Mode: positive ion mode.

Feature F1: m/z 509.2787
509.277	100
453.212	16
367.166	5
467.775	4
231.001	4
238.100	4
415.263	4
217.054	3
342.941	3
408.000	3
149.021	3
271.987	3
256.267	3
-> Best ion formula, uncertain: C29H43NaO4P+. Another ion of the same compound would help confirm this. RT = 412 s

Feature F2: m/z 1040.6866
469.327	100
356.243	84
582.415	43
685.444	40
441.274	39
227.177	37	C12H23N2O2+
328.184	26
583.416	25
470.329	20
357.243	19
681.483	18
554.358	16
686.454	15
245.183	13
459.286	12
199.177	12
342.214	12
229.116	11	C5H17N4O6+
-> [M+H]+ of C52H93N7O14; a weak lead is CC(C)CCCCCCCCC(O)CC(=O)NC(CCC(=O)O)C(=O)NC(CC(C)C)C(=O)NC(CC(C)C)C(=O)NC(C(=O)NC(CC(=O)O)C(=O)NC(CC(C)C)C(=O)NC(CC(C)C)C(=O)O)C(C)C or something close to it. Likely class: Carboxylic acids and derivatives. RT = 414 s.
Candidates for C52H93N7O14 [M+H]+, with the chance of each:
  CC(C)CCCCCCCCC(O)CC(=O)NC(CCC(=O)O)C(=O)NC(CC(C)C)C(=O)NC(CC(C)C)C(=O)NC(C(=O)NC(CC(=O)O)C(=O)NC(CC(C)C)C(=O)NC(CC(C)C)C(=O)O)C(C)C: 10%
  Gageostatin A, CCC(C)CCCCCCCC(O)CC(=O)NC(CCC(=O)O)C(=O)NC(CC(C)C)C(=O)NC(CC(C)C)C(=O)NC(C(=O)NC(CC(=O)O)C(=O)NC(CC(C)C)C(=O)NC(CC(C)C)C(=O)O)C(C)C: 8%
  CCCCCCCCCCCC(O)CC(=O)NC(CCC(=O)O)C(=O)NC(CC(C)C)C(=O)NC(CC(C)C)C(=O)NC(C(=O)NC(CC(=O)O)C(=O)NC(CC(C)C)C(=O)NC(CC(C)C)C(=O)O)C(C)C: 7%
  not listed: 75%

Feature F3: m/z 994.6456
685.450	100
994.645	61	C50H88N7O13+ (precursor)
441.280	61
227.174	51
554.378	51
310.200	40
686.451	35
423.283	35
229.117	31
536.371	28
328.190	28
342.200	27
199.181	23	C11H23N2O+
245.184	20
360.210	19
881.564	17
442.280	17
555.380	16
-> [M+H]+ of C50H87N7O13; a weak lead is Lipopeptide NO, CC(C)CCCCCCC1CC(=O)NC(CCC(=O)O)C(=O)NC(CC(C)C)C(=O)NC(CC(C)C)C(=O)NC(C(C)C)C(=O)NC(CC(=O)O)C(=O)NC(CC(C)C)C(=O)NC(CC(C)C)C(=O)O1 or something close to it. Likely class: Peptidomimetics. RT = 428 s.
Candidates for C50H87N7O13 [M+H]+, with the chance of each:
  Lipopeptide NO, CC(C)CCCCCCC1CC(=O)NC(CCC(=O)O)C(=O)NC(CC(C)C)C(=O)NC(CC(C)C)C(=O)NC(C(C)C)C(=O)NC(CC(=O)O)C(=O)NC(CC(C)C)C(=O)NC(CC(C)C)C(=O)O1: 7%
  CCCCCCCCCC1CC(=O)NC(CCC(=O)O)C(=O)NC(CC(C)C)C(=O)NC(CC(C)C)C(=O)NC(C(C)C)C(=O)NC(CC(=O)O)C(=O)NC(CC(C)C)C(=O)NC(CC(C)C)C(=O)O1: 3%
  not listed: 90%

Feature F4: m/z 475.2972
251.046	100	C12H12O4P+
307.108	88	C16H20O4P+
363.171	49	C20H28O4P+
364.173	16
308.110	11
252.046	6
419.226	5
147.122	5
309.117	5
316.086	4
177.117	4
134.019	4
292.067	3
434.279	3
319.805	3
173.971	3
251.010	3
455.279	3
-> Likely formula C28H43O4P ([M+H]+, ion C28H44O4P+). Likely class: Organic phosphoric acids and derivatives. RT = 429 s.
Candidates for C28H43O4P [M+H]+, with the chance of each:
  bis(2,4-ditert-butylphenyl) hydrogen phosphate, CC(C)(C)c1ccc(OP(=O)(O)Oc2ccc(C(C)(C)C)cc2C(C)(C)C)c(C(C)(C)C)c1: 30%
  bis(2,6-ditert-butylphenyl) hydrogen phosphate, CC(C)(C)c1cccc(C(C)(C)C)c1OP(=O)(O)Oc1c(C(C)(C)C)cccc1C(C)(C)C: 7%
  CC(C)(C)CC(C)(C)c1ccc(OP(=O)(O)Oc2ccc(C(C)(C)CC(C)(C)C)cc2)cc1: 4%
  bis(3,5-ditert-butylphenyl) hydrogen phosphate, CC(C)(C)c1cc(OP(=O)(O)Oc2cc(C(C)(C)C)cc(C(C)(C)C)c2)cc(C(C)(C)C)c1: 3%
  not listed: 56%

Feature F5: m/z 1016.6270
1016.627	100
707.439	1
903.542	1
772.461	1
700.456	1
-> [M+Na]+ of C50H87N7O13; a weak lead is Lipopeptide NO, CC(C)CCCCCCC1CC(=O)NC(CCC(=O)O)C(=O)NC(CC(C)C)C(=O)NC(CC(C)C)C(=O)NC(C(C)C)C(=O)NC(CC(=O)O)C(=O)NC(CC(C)C)C(=O)NC(CC(C)C)C(=O)O1 or something close to it. Likely class: Peptidomimetics. Another ion of the same compound would help confirm this. RT = 431 s

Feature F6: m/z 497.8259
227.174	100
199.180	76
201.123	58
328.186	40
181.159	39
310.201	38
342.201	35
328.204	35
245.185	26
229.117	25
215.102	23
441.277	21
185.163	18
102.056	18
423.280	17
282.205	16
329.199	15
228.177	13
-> Small ions: 102.056 C4H8NO2+. RT = 431 s

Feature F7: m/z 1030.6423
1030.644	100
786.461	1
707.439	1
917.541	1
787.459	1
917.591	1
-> Likely Surfactin A, CC(C)CCCCCCCC1CC(=O)NC(CCC(=O)O)C(=O)NC(CC(C)C)C(=O)NC(CC(C)C)C(=O)NC(C(C)C)C(=O)NC(CC(=O)O)C(=O)NC(CC(C)C)C(=O)NC(CC(C)C)C(=O)O1 or a close isomer (C51H89N7O13, [M+Na]+). RT = 443 s.
Candidates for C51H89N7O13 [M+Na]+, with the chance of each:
  Surfactin A, CC(C)CCCCCCCC1CC(=O)NC(CCC(=O)O)C(=O)NC(CC(C)C)C(=O)NC(CC(C)C)C(=O)NC(C(C)C)C(=O)NC(CC(=O)O)C(=O)NC(CC(C)C)C(=O)NC(CC(C)C)C(=O)O1: 42%
  CCC(C)CCCCCCC1CC(=O)NC(CCC(=O)O)C(=O)NC(CC(C)C)C(=O)NC(CC(C)C)C(=O)NC(C(C)C)C(=O)NC(CC(=O)O)C(=O)NC(CC(C)C)C(=O)NC(CC(C)C)C(=O)O1: 5%
  not listed: 53%

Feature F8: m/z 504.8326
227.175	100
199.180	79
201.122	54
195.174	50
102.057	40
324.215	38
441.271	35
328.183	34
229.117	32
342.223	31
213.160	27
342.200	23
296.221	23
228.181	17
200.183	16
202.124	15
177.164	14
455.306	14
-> Unknown. RT = 443 s

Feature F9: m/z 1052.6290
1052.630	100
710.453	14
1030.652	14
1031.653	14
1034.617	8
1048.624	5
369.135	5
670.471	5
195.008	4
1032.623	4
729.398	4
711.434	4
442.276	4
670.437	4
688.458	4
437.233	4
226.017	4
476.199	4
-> Neutral losses: H2O to 1034.617, HF to 1032.623. RT = 446 s

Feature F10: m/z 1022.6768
455.297	100
342.202	84
699.466	77
227.175	77	C12H23N2O2+
1022.675	63	C52H92N7O13+ (precursor)
568.388	60
324.214	55
229.118	55	C10H17N2O4+
437.301	55
199.180	42
245.187	36	C12H25N2O3+
456.285	34
700.472	33
550.381	30
681.479	26
569.393	24
540.388	22
297.178	20	C10H25N4O6+
-> [M+H]+ of C52H91N7O13; a weak lead is [Leu4]Surfactin, CC(C)CCCCCCCC1CC(=O)NC(CCC(=O)O)C(=O)NC(CC(C)C)C(=O)NC(CC(C)C)C(=O)NC(CC(C)C)C(=O)NC(CC(=O)O)C(=O)NC(CC(C)C)C(=O)NC(CC(C)C)C(=O)O1 or something close to it. Likely class: Peptidomimetics. RT = 450 s

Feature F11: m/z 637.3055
581.244	100	C29H43O8P2+
337.023	90
525.177	60	C25H35O8P2+
393.086	57	C15H23O8P2+
582.243	29
637.306	24	C33H51O8P2+ (precursor)
147.116	22	C11H15+
469.117	18	C21H27O8P2+
526.183	17
239.047	16
338.024	13
394.089	10
583.247	6
189.164	4	C14H21+
470.117	4
393.009	4
227.049	3
161.131	3
-> Best ion formula, uncertain: C33H51O8P2+. RT = 452 s.
Candidates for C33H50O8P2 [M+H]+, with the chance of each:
  CC(C)(C)c1ccc(OP2(=O)OCC3(CO2)COP(=O)(Oc2ccc(C(C)(C)C)cc2C(C)(C)C)OC3)c(C(C)(C)C)c1: 47%
  not listed: 53%

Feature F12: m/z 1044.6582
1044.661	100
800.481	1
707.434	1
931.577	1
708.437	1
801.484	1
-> Likely Surfactin B, CC(C)CCCCCCCCC1CC(=O)NC(CCC(=O)O)C(=O)NC(CC(C)C)C(=O)NC(CC(C)C)C(=O)NC(C(C)C)C(=O)NC(CC(=O)O)C(=O)NC(CC(C)C)C(=O)NC(CC(C)C)C(=O)O1 or a close isomer (C52H91N7O13, [M+Na]+). Likely class: Peptidomimetics. A better scan would help confirm this. RT = 457 s.
Candidates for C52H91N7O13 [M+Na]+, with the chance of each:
  Surfactin B, CC(C)CCCCCCCCC1CC(=O)NC(CCC(=O)O)C(=O)NC(CC(C)C)C(=O)NC(CC(C)C)C(=O)NC(C(C)C)C(=O)NC(CC(=O)O)C(=O)NC(CC(C)C)C(=O)NC(CC(C)C)C(=O)O1: 42%
  Surfactin, CCCCCCCCCCCC1CC(=O)NC(CCC(=O)O)C(=O)NC(CC(C)C)C(=O)NC(CC(C)C)C(=O)NC(C(C)C)C(=O)NC(CC(=O)O)C(=O)NC(CC(C)C)C(=O)NC(CC(C)C)C(=O)O1: 4%
  not listed: 54%

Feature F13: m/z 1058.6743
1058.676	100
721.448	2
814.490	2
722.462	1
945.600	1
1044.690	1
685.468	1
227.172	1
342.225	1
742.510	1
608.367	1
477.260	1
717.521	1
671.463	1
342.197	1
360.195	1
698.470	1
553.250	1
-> Likely formula C53H93N7O13 ([M+Na]+, ion C53H93N7NaO13+). Likely class: Peptidomimetics. RT = 464 s.
Candidates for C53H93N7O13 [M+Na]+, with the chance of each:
  CC(C)CCCCCCCCCCC1OC(=O)C(CC(C)C)NC(=O)C(CC(C)C)NC(=O)C(CC(=O)O)NC(=O)C(C(C)C)NC(=O)C(CC(C)C)NC(=O)C(CC(C)C)NC(=O)C(CCC(=O)O)NC1=O: 16%
  CCC(C)CCCCCCC1CC(=O)NC(CCC(=O)OC)C(=O)NC(CC(C)C)C(=O)NC(CC(C)C)C(=O)NC(C(C)C)C(=O)NC(CC(=O)OC)C(=O)NC(CC(C)C)C(=O)NC(CC(C)C)C(=O)O1: 6%
  CCC(C)C1NC(=O)C(CC(C)C)NC(=O)C(CC(=O)O)NC(=O)C(CC(C)C)NC(=O)C(CC(C)C)NC(=O)C(CC(C)C)NC(=O)C(CCC(=O)O)NC(=O)CC(CCCCCCCCC(C)C)OC1=O (in silico): 5%
  CCC(C)C1NC(=O)C(CC(C)C)NC(=O)C(CC(C)C)NC(=O)C(CCC(=O)O)NC(=O)CC(CCCCCCCCC(C)C)OC(=O)C(C(C)CC)NC(=O)C(CC(C)C)NC(=O)C(CC(=O)O)NC1=O (in silico): 3%
  not listed: 70%

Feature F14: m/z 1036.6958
227.176	100	C12H23N2O2+
699.464	95
342.203	91
455.286	88
1036.694	76	C53H94N7O13+ (precursor)
469.326	64
338.233	58
199.180	49	C11H23N2O+
451.315	48
700.466	48
245.188	46	C12H25N2O3+
582.412	42
568.370	40
586.381	40
229.117	39
564.397	35
356.242	32
201.126	29
-> Likely formula C53H93N7O13 ([M+H]+, ion C53H94N7O13+). Likely class: Peptidomimetics. RT = 465 s

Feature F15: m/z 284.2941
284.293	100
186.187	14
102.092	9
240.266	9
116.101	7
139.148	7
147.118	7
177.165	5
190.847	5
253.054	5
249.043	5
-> Best ion formula, uncertain: C18H38NO+. RT = 468 s

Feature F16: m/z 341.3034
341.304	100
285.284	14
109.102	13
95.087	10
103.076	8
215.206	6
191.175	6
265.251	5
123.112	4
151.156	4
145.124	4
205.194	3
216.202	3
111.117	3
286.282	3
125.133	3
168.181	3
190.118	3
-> Ion formula C21H41O3+; adduct and structure open. A better scan would help confirm this. RT = 472 s

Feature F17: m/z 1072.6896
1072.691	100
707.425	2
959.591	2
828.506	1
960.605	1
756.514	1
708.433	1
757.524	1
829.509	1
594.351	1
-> [M+Na]+ of C54H95N7O13; a weak lead is CCC(C)CCCCCCCCCC1CC(=O)NC(CC(=O)O)C(=O)NC(CC(C)C)C(=O)NC(CC(C)C)C(=O)NC(C(C)C)C(=O)NC(CCC(=O)O)C(=O)NC(CC(C)C)C(=O)NC(CC(C)C)C(=O)O1 or something close to it. Likely class: Peptidomimetics. RT = 481 s

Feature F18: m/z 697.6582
360.322	100	C22H43NNaO+
523.478	40
361.328	28
120.965	18
524.470	15
537.489	15
164.009	10
125.130	9
239.246	9
109.100	8
658.458	7
111.115	7
311.298	7	C20H39O2+
104.081	6
173.016	6
525.470	6
235.131	6
233.071	6
-> Ion formula C44H86N2NaO2+; adduct and structure open. A better scan would help confirm this. RT = 506 s

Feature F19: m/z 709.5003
537.484	100
538.494	35
109.103	23
299.255	16
111.119	15
551.490	14
239.235	14
523.474	11	C33H63O4+
123.113	10
225.219	10
565.541	7
125.132	6	C9H17+
139.153	6
221.224	6
327.282	6
364.161	6
137.064	6
300.253	6
-> Likely formula C37H73O10P ([M+H]+, ion C37H74O10P+). Likely class: Glycerophospholipids. RT = 515 s

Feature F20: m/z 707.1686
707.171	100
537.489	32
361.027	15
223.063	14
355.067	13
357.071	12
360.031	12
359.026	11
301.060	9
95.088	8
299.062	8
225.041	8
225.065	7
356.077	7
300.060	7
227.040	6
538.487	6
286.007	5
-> Reads as siloxane background ion. A better scan would help confirm this. RT = 519 s

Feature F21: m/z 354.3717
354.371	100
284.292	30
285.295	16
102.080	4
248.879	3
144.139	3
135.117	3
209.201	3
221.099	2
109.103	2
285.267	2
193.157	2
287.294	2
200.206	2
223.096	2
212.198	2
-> Ion formula C23H48NO+; adduct and structure open. RT = 522 s

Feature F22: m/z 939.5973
939.597	100	C56H84NaO10+ (precursor)
937.583	5
472.241	3
528.309	3
527.297	3
415.181	2
416.181	2
471.240	2
417.189	2
529.314	1
661.412	1
732.419	1
581.234	1	C30H38NaO10+
582.240	1
620.299	1
219.179	1
583.237	1
639.422	1
-> Best ion formula, uncertain: C56H84NaO10+. Another ion of the same compound would help confirm this. RT = 523 s

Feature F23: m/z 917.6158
415.175	100	C23H27O7+
471.239	91	C27H35O7+
527.300	91	C31H43O7+
259.166	51
416.178	32
581.238	27	C32H37O10+
472.240	26
528.299	22
563.225	19	C32H35O9+
731.419	13	C44H59O9+
619.287	13	C36H43O9+
564.231	12
675.353	11	C40H51O9+
529.305	10
260.170	9
637.295	9
219.177	8	C15H23O+ (*Cc1cc(C(C)(C)C)c(O)c(C(C)(C)C)c1)
473.239	8	C23H37O10+
-> Likely CC(C)(C)c1cc(CCC(=O)OCC(CO)(COC(=O)CCc2cc(C(C)(C)C)c(O)c(C(C)(C)C)c2)COC(=O)CCc2cc(C(C)(C)C)c(O)c(C(C)(C)C)c2)cc(C(C)(C)C)c1O (C56H84O10, [M+H]+). RT = 524 s.
Candidates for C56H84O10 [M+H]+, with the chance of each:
  CC(C)(C)c1cc(CCC(=O)OCC(CO)(COC(=O)CCc2cc(C(C)(C)C)c(O)c(C(C)(C)C)c2)COC(=O)CCc2cc(C(C)(C)C)c(O)c(C(C)(C)C)c2)cc(C(C)(C)C)c1O: 72%
  not listed: 28%

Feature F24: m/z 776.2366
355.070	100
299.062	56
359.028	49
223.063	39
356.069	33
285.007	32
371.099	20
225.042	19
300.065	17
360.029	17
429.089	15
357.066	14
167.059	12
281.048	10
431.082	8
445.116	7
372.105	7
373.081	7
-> Reads as siloxane background ion. RT = 542 s

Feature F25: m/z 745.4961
195.003	100	C3H9NaO6P+
551.500	16
237.112	13
745.496	10	C38H75NaO10P+ (precursor)
278.187	9
162.068	9
433.006	8
552.523	7
197.084	7
385.168	7
319.285	6	C18H39O4+
454.173	6
309.125	6
313.273	6	C19H37O3+
111.118	6	C8H15+
111.067	6
123.043	6	C5H8NaO2+
263.121	6
-> Likely formula C38H75O10P ([M+Na]+, ion C38H75NaO10P+). Likely class: Glycerophospholipids. RT = 564 s

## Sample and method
Organism: Bacillus subtilis
MS platform: maXis
Run details: genotype: morphotype T; strain: EA-CB0015
Data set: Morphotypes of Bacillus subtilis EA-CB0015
Tags: Bacillus subtilis, Morphotype B. subtilis
